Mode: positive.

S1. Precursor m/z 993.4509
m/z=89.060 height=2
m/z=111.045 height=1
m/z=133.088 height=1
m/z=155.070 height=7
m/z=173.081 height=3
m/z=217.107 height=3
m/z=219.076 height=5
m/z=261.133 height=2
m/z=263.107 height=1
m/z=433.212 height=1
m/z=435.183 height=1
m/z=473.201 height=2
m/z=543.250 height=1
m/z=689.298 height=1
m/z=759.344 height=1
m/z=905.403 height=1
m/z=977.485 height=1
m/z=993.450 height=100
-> Likely formula C44H74O23 ([M+Na]+, ion C44H74NaO23+). Another ion of the same compound would help confirm this. Estimated probability 0.73. Observed at 286 s.
Peak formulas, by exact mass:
  89.060 = C4H9O2+
  111.045 = C6H7O2+
  173.081 = C8H13O4+
  993.450 = precursor

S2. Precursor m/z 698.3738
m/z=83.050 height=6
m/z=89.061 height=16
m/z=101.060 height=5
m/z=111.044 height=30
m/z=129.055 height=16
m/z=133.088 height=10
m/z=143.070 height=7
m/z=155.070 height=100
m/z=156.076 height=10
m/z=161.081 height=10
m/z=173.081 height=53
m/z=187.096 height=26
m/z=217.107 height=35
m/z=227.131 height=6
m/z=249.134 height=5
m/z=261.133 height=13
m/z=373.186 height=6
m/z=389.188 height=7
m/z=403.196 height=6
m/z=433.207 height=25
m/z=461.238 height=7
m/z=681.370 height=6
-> Tentative formulas, best first: C35H56NO13+ (96% of fragment height). Fragments with one fitting formula: 89.061 C4H9O2+. Often a marker: 89.061 (polyethylene glycol unit); isomers are possible. Observed at 287 s.

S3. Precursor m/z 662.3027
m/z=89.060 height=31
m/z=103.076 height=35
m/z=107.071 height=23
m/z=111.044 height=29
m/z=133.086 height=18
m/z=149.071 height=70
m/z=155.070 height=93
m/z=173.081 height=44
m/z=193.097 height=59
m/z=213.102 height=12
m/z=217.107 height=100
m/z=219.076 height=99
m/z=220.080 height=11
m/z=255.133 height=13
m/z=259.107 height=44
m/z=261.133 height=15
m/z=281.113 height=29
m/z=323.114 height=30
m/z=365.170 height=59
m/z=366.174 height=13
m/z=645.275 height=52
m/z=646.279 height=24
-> Tentative composition C31H44N5O11+. Estimated probability 0.63. Observed at 286 s.
Peak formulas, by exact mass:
  89.060 = C4H9O2+
  103.076 = C5H11O2+
  107.071 = C4H11O3+
  111.044 = C6H7O2+
  149.071 = C8H9N2O+
  173.081 = C8H13O4+
  193.097 = C10H13N2O2+
  213.102 = C13H13N2O+
  217.107 = C10H17O5+
  219.076 = C11H11N2O3+
  255.133 = C12H19N2O4+
  259.107 = C14H15N2O3+
  261.133 = C12H21O6+
  281.113 = C13H17N2O5+
  645.275 = C31H41N4O11+ loss of NH3

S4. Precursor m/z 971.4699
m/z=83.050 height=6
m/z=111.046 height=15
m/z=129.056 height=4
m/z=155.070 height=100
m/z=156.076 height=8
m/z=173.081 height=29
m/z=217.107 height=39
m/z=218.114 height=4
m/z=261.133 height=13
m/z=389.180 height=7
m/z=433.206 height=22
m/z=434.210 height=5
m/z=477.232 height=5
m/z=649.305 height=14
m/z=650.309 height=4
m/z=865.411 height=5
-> Tentative composition C44H75O23+. Another ion of the same compound would help confirm this. Estimated probability 0.85. Observed at 287 s.
Peak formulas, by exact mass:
  83.050 = C5H7O+
  111.046 = C6H7O2+
  129.056 = C6H9O3+
  173.081 = C8H13O4+
  217.107 = C10H17O5+
  261.133 = C12H21O6+
  389.180 = C18H29O9+
  433.206 = C20H33O10+
  649.305 = C30H49O15+
  865.411 = C40H65O20+

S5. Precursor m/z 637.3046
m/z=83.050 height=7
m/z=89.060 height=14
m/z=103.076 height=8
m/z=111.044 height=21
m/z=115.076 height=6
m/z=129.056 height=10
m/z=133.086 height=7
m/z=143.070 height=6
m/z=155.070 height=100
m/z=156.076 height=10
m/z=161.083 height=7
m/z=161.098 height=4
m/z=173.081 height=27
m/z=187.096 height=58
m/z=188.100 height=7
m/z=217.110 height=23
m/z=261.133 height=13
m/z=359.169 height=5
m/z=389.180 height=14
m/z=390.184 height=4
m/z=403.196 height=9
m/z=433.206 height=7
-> Likely formula C29H48O15 ([M+H]+, ion C29H49O15+). Estimated probability 0.78. Observed at 283 s.
Chance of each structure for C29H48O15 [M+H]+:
  0.13 COC(=O)CCCCC(=O)OCCOCCOC(=O)CCCCC(=O)OCCOCCOC(=O)CCCCC(=O)OCCO (in silico)
  0.87 not listed
Peak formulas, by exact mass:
  83.050 = C5H7O+
  89.060 = C4H9O2+
  103.076 = C5H11O2+
  111.044 = C6H7O2+
  115.076 = C6H11O2+
  129.056 = C6H9O3+
  143.070 = C7H11O3+
  173.081 = C8H13O4+
  187.096 = C9H15O4+
  261.133 = C12H21O6+
  359.169 = C17H27O8+
  389.180 = C18H29O9+
  403.196 = C19H31O9+
  433.206 = C20H33O10+

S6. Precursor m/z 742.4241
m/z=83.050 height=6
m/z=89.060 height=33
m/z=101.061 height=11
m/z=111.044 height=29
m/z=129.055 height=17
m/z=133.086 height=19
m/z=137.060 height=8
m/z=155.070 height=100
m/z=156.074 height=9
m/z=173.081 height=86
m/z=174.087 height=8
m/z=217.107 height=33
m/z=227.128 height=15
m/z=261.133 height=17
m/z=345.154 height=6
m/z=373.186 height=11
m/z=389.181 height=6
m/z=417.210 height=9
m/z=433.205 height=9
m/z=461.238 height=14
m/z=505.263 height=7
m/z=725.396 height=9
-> Tentative formulas, best first: C40H60N3O10+ (97% of fragment height). Fragments with one fitting formula: 101.061 C5H9O2+, 89.060 C4H9O2+. Often a marker: 89.060 (polyethylene glycol unit); isomers are possible. Observed at 287 s.

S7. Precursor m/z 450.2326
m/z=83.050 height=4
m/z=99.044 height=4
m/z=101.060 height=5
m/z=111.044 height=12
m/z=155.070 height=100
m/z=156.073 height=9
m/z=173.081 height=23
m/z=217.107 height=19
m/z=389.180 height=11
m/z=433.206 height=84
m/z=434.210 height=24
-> Likely 1,4,7,14,17,20-hexaoxacyclohexacosane-8,13,21,26-tetrone, O=C1CCCCC(=O)OCCOCCOC(=O)CCCCC(=O)OCCOCCO1 (C20H32O10, [M+NH4]+). Class: Carboxylic acids and derivatives. Estimated probability 0.74. Observed at 281 s.
Chance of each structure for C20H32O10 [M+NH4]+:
  0.74 1,4,7,14,17,20-hexaoxacyclohexacosane-8,13,21,26-tetrone, O=C1CCCCC(=O)OCCOCCOC(=O)CCCCC(=O)OCCOCCO1
  0.26 not listed
Peak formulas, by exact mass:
  83.050 = C5H7O+
  99.044 = C5H7O2+
  101.060 = C5H9O2+
  111.044 = C6H7O2+
  173.081 = C8H13O4+
  217.107 = C10H17O5+
  389.180 = C18H29O9+ loss of C2H7NO
  433.206 = C20H33O10+ loss of NH3

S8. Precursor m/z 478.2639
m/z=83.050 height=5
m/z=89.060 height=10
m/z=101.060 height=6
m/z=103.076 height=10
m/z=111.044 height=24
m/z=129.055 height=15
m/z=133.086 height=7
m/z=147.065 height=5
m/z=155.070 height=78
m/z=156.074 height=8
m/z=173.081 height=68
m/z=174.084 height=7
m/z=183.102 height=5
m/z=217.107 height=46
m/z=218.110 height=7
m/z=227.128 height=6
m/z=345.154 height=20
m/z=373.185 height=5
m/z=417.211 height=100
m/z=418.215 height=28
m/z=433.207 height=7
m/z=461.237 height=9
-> Likely formula C22H36O10 ([M+NH4]+, ion C22H40NO10+). Estimated probability 0.89. Observed at 280 s.
Peak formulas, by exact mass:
  83.050 = C5H7O+
  89.060 = C4H9O2+
  101.060 = C5H9O2+
  103.076 = C5H11O2+
  111.044 = C6H7O2+
  129.055 = C6H9O3+
  147.065 = C6H11O4+
  173.081 = C8H13O4+
  183.102 = C10H15O3+
  217.107 = C10H17O5+
  227.128 = C12H19O4+
  345.154 = C16H25O8+
  373.185 = C18H29O8+
  417.211 = C20H33O9+ loss of C2H7NO
  433.207 = C20H33O10+ loss of C2H7N
  461.237 = C22H37O10+ loss of NH3

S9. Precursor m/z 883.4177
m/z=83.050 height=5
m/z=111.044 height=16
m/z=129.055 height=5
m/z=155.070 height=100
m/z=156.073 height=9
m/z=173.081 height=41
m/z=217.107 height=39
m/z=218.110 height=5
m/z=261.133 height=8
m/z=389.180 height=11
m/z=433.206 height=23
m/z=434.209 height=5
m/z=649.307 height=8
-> Tentative composition C40H67O21+. Estimated probability 0.54. Observed at 284 s.
Peak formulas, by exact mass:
  83.050 = C5H7O+
  111.044 = C6H7O2+
  129.055 = C6H9O3+
  173.081 = C8H13O4+
  217.107 = C10H17O5+
  261.133 = C12H21O6+
  389.180 = C18H29O9+
  433.206 = C20H33O10+
  649.307 = C30H49O15+

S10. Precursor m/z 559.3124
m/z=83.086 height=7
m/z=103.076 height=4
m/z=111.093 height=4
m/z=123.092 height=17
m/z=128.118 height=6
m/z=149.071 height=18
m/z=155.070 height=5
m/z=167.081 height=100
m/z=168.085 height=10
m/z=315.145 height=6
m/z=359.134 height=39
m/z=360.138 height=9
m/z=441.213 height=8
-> Fragments with one fitting formula: 123.092 C7H11N2+, 83.086 C6H11+. Observed at 282 s.

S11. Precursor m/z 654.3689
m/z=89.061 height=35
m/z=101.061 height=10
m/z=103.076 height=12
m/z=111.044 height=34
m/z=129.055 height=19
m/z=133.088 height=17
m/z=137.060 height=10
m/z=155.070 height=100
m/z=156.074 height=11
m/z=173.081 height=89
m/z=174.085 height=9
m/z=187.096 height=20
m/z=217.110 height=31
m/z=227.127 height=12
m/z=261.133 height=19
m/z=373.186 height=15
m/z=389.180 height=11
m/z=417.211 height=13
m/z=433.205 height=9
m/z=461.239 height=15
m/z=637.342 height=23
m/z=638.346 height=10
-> Tentative composition C30H56NO14+. Estimated probability 0.67. Observed at 286 s.
Peak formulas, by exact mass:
  89.061 = C4H9O2+
  101.061 = C5H9O2+
  103.076 = C5H11O2+
  111.044 = C6H7O2+
  129.055 = C6H9O3+
  137.060 = C8H9O2+
  173.081 = C8H13O4+
  187.096 = C9H15O4+
  227.127 = C12H19O4+
  261.133 = C12H21O6+
  373.186 = C18H29O8+
  389.180 = C18H29O9+
  417.211 = C20H33O9+
  433.205 = C20H33O10+
  461.239 = C22H37O10+
  637.342 = C30H53O14+ loss of NH3

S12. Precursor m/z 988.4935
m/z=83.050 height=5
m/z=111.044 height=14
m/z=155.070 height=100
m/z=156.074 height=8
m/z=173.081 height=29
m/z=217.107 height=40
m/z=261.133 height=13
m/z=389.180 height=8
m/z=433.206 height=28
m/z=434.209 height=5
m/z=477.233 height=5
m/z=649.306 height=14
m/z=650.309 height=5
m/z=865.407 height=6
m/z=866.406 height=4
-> Likely formula C44H74O23 ([M+NH4]+, ion C44H78NO23+). Estimated probability 0.78. Observed at 287 s.
Peak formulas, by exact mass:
  83.050 = C5H7O+
  111.044 = C6H7O2+
  173.081 = C8H13O4+
  217.107 = C10H17O5+
  261.133 = C12H21O6+
  389.180 = C18H29O9+
  433.206 = C20H33O10+
  477.233 = C22H37O11+
  649.306 = C30H49O15+

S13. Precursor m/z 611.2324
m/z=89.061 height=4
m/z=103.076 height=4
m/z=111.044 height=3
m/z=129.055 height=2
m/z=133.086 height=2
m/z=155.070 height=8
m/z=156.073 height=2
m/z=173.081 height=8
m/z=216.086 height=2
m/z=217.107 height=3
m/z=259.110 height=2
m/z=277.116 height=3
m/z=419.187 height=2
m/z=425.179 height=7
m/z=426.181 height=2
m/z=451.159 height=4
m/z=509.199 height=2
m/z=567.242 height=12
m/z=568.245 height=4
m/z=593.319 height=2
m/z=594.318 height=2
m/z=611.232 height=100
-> Tentative formulas, best first: C24H39N2O16+ (87% of fragment height). Neutral losses: CO2 to 567.242. Fragments with one fitting formula: 89.061 C4H9O2+. Often a marker: 89.061 (polyethylene glycol unit); isomers are possible. Observed at 284 s.

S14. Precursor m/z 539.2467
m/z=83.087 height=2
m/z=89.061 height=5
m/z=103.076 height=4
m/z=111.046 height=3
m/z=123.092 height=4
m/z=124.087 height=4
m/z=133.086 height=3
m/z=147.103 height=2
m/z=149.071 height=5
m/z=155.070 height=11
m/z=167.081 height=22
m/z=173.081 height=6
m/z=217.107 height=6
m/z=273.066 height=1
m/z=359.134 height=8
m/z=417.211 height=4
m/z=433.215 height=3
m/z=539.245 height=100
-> Tentative composition C20H44O14P+. This spectrum alone may not be enough to confirm it. Observed at 280 s.

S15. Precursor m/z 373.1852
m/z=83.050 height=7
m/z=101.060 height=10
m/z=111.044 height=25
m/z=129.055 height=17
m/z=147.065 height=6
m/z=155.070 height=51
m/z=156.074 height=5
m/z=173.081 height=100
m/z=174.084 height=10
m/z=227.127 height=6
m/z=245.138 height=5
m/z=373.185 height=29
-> Likely formula C18H28O8 ([M+H]+, ion C18H29O8+). Estimated probability 0.87. Observed at 280 s.
Chance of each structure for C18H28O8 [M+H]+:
  0.12 O=C1CCCCC(=O)OCCOC(=O)CCCCC(=O)OCCCCO1 (in silico)
  0.03 O=C1CCCCC(=O)OCCCCOC(=O)CCC(=O)OCCCCO1 (in silico)
  0.85 not listed
Peak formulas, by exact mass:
  83.050 = C5H7O+
  101.060 = C5H9O2+
  111.044 = C6H7O2+
  129.055 = C6H9O3+
  147.065 = C6H11O4+
  173.081 = C8H13O4+
  227.127 = C12H19O4+
  245.138 = C12H21O5+
  373.185 = precursor

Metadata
Species: Homo sapiens
Mass spectrometer: Q Exactive
Study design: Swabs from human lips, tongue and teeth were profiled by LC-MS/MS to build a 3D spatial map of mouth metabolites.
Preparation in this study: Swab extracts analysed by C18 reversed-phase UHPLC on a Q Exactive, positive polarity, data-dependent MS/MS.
Material: mouth swab
Method: C18 RP-UHPLC, Q Exactive, positive mode
Title: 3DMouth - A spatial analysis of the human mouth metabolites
